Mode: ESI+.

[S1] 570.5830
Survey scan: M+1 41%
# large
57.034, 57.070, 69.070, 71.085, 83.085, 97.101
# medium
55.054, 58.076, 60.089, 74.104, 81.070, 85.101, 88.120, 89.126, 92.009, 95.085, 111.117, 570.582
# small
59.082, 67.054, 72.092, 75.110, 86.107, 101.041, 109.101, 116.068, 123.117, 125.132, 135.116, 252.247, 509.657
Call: Small ions: 135.116 C10H15+, 125.132 C9H17+, 123.117 C9H15+, 111.117 C8H15+, 109.101 C8H13+, 97.101 C7H13+, 95.085 C7H11+, 85.101 C6H13+, 83.085 C6H11+, 81.070 C6H9+, 71.085 C5H11+, 69.070 C5H9+, 67.054 C5H7+, 57.070 C4H9+, 57.034 C3H5O+, 55.054 C4H7+. Ranked ion formulas (unconfirmed): C36H76NO3+ (score 0.36, explains 68%). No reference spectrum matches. Observed at 27.3 min. Energy setting: 30.

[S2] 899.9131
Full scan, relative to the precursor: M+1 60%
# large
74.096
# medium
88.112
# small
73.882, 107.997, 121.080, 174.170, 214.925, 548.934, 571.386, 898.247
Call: Small ions: 174.170 C7H20N5+, 88.112 C5H14N+, 74.096 C4H12N+. Formula: undetermined. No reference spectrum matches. Observed at 27.3 min. Energy setting: 30.

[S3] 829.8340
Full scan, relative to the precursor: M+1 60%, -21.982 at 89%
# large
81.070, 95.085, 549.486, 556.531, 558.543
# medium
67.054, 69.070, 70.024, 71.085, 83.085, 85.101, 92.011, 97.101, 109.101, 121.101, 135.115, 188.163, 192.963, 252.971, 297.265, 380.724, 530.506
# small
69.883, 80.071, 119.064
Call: Small ions: 121.101 C9H13+, 109.101 C8H13+, 97.101 C7H13+, 95.085 C7H11+, 85.101 C6H13+, 83.085 C6H11+, 81.070 C6H9+, 71.085 C5H11+, 69.070 C5H9+, 67.054 C5H7+. Formula: undetermined. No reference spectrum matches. Observed at 27.2 min. Energy setting: 30.

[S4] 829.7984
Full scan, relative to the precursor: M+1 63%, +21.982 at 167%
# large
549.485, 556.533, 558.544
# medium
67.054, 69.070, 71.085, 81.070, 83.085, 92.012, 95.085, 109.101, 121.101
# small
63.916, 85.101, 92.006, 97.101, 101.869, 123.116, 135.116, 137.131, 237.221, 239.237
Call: Small ions: 135.116 C10H15+, 123.116 C9H15+, 121.101 C9H13+, 109.101 C8H13+, 97.101 C7H13+, 95.085 C7H11+, 85.101 C6H13+, 83.085 C6H11+, 81.070 C6H9+, 71.085 C5H11+, 69.070 C5H9+, 67.054 C5H7+. Formula: undetermined. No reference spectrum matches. Observed at 27.3 min. Energy setting: 30.

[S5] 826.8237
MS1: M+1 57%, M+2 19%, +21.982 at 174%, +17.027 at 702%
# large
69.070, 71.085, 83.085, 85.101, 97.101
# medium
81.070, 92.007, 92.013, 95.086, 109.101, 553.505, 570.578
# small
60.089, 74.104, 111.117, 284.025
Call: Small ions: 111.117 C8H15+, 109.101 C8H13+, 97.101 C7H13+, 95.086 C7H11+, 85.101 C6H13+, 83.085 C6H11+, 81.070 C6H9+, 71.085 C5H11+, 69.070 C5H9+. Formula: undetermined. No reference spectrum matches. Observed at 27.3 min. Energy setting: 30.

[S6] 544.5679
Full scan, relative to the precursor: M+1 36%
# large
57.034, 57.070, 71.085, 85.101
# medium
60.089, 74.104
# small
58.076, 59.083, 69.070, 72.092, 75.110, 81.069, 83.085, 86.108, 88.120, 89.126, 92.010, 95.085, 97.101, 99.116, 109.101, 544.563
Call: Small ions: 95.085 C7H11+, 85.101 C6H13+, 71.085 C5H11+, 57.070 C4H9+, 57.034 C3H5O+. Formula: undetermined. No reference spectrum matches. Observed at 27.4 min. Energy setting: 30.

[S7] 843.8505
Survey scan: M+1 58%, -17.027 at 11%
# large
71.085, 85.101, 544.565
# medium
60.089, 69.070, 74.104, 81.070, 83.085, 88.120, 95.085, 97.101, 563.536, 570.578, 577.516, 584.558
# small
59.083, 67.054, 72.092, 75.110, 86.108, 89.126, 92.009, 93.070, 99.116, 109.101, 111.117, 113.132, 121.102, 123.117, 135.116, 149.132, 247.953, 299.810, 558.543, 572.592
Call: Small ions: 149.132 C11H17+, 123.117 C9H15+, 111.117 C8H15+, 109.101 C8H13+, 99.116 C7H15+, 97.101 C7H13+, 95.085 C7H11+, 85.101 C6H13+, 83.085 C6H11+, 81.070 C6H9+, 71.085 C5H11+, 69.070 C5H9+, 67.054 C5H7+. Formula: undetermined. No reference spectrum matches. Observed at 27.3 min. Energy setting: 30.

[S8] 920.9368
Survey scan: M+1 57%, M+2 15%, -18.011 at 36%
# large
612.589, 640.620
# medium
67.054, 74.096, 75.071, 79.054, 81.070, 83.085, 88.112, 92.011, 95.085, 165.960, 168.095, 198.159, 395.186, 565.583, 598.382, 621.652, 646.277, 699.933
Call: Small ions: 95.085 C7H11+, 88.112 C5H14N+, 83.085 C6H11+, 81.070 C6H9+, 79.054 C6H7+, 74.096 C4H12N+, 67.054 C5H7+. Formula: undetermined. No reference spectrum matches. Observed at 27.4 min. Energy setting: 30.

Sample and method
Source: Mus musculus
Instrument: Thermo Q Exactive Orbitrap
Dose: 100 uM
Material: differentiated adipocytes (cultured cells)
Strain: 3T3-L1
Time: 96 h
Genotype: Bckdha knockout
Cobalamin: 500 nM
Treatment: iso-FA 16:0[D7] tracer
Study: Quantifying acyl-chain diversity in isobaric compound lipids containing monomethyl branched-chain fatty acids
